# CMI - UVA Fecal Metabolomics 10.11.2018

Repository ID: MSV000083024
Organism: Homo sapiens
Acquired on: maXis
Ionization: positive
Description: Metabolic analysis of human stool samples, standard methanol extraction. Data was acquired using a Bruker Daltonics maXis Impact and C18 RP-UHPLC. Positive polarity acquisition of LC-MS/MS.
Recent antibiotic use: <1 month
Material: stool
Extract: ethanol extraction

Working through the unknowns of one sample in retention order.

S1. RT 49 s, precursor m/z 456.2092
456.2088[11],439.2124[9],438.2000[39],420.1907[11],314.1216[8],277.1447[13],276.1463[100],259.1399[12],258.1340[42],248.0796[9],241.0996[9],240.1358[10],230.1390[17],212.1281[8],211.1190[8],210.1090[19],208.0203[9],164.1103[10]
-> Tentative composition C18H34NO12+. This scan alone may not settle the call.

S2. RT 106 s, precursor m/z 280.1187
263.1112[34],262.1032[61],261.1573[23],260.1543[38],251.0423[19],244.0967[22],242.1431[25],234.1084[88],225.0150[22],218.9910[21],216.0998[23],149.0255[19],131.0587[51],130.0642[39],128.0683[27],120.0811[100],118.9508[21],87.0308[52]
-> Tentative composition C14H18NO5+. Another ion of the same compound would help confirm this. Much of the strong signal is not assigned to this ion.

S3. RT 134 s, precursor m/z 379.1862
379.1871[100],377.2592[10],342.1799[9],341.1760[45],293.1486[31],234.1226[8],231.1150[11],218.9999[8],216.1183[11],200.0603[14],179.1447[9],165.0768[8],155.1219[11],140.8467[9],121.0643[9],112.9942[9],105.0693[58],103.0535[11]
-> Low-mass fragments fit 121.0643 C8H9O+. No formula scored well. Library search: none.
